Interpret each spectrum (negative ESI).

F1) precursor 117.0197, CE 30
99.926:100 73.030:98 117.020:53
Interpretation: Likely Succinic acid, O=C(O)CCC(=O)O (C4H6O4, [M-H]-). The spectrum may be mixed. Observed at 2.6 min.

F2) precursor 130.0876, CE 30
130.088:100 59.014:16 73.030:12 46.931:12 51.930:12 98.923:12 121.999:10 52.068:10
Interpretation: C6H12NO2-; most likely C6H13NO2 as [M-H]-. No structure assigned. Observed at 2.6 min.

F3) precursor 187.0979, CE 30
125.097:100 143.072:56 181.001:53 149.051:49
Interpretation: C9H15O4-; most likely C9H16O4 as [M-H]-. No structure assigned. The spectrum may be mixed. Observed at 2.6 min.
Fragment ions: 125.097 C8H13O- (CH2O3 lost); 143.072 C7H11O3- (C2H4O lost)
Chance of each structure for C9H16O4 [M-H]-: Azelaic acid, O=C(O)CCCCCCCC(=O)O: 0.43; none of these: 0.57

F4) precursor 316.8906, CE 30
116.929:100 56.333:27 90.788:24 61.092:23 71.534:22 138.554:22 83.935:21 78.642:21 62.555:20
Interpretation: Reads as inorganic or metal-containing ion. A better scan would help confirm this. Observed at 2.6 min.

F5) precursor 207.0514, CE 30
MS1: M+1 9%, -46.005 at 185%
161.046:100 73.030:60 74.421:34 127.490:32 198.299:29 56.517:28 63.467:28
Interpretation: Composition C7H11O7-; not identified further. Observed at 2.6 min.
Fragment ions: 73.030 C3H5O2-; 161.046 C6H9O5- (CH2O2 lost)

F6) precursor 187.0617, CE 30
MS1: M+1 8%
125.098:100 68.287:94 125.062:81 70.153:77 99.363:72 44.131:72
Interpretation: Composition C8H11O5-; not identified further. A better scan would help confirm this. Some main peaks are unassigned, so the spectrum may be mixed. Observed at 2.6 min.

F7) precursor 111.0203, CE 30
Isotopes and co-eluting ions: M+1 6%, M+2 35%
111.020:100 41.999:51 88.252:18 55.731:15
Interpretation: C4H3N2O2-; most likely C4H4N2O2 as [M-H]-. No structure assigned. A better scan would help confirm this. Observed at 2.6 min.
Fragment ions: 41.999 CNO- (C3H3NO lost); 111.020 precursor
Chance of each structure for C4H4N2O2 [M-H]-: Uracil, O=c1cc[nH]c(=O)[nH]1: 0.14; none of these: 0.86

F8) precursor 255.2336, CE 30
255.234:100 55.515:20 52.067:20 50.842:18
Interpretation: Composition C16H31O2-; not identified further. A better scan would help confirm this. The spectrum may be mixed. Observed at 2.6 min.

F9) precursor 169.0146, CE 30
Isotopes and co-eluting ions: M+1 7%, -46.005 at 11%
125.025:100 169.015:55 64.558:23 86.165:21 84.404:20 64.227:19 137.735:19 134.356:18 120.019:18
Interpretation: Composition C7H5O5-; not identified further. Observed at 2.6 min.

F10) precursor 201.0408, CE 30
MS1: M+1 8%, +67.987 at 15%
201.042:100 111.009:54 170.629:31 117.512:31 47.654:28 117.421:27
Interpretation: Composition C8H9O6-; not identified further. A better scan would help confirm this. Observed at 2.6 min.

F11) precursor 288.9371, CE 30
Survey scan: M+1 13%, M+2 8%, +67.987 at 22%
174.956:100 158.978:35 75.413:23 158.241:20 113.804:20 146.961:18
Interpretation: Reads as inorganic or metal-containing ion. Observed at 2.6 min.

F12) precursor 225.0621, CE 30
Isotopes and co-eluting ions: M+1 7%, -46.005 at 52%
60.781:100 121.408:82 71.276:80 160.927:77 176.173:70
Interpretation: Composition C7H13O8-; not identified further. A better scan would help confirm this. Some main peaks are unassigned, so the spectrum may be mixed. Observed at 2.6 min.

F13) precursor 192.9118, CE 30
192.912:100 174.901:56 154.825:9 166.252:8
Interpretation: Reads as inorganic or metal-containing ion. A better scan would help confirm this. Observed at 2.6 min.

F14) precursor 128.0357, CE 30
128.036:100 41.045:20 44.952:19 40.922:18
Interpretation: Ion formula probably C5H6NO3-. Observed at 2.6 min.

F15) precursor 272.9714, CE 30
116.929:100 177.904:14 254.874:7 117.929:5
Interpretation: Reads as inorganic or metal-containing ion. The spectrum may be mixed. Observed at 2.6 min.

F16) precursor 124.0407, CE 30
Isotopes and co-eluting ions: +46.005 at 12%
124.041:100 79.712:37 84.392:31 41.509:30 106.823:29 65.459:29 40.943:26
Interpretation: Composition C6H6NO2-; not identified further. A better scan would help confirm this. Some main peaks are unassigned, so the spectrum may be mixed. Observed at 2.6 min.

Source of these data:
Organism: Thermus thermophilus
Mass spectrometer: Thermo Orbitrap Exploris 120
Material: sterilized milk culture
Treatment: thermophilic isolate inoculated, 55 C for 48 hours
Group: thermophile
Strain: isolate AR1
Method: negative ion mode
Sample: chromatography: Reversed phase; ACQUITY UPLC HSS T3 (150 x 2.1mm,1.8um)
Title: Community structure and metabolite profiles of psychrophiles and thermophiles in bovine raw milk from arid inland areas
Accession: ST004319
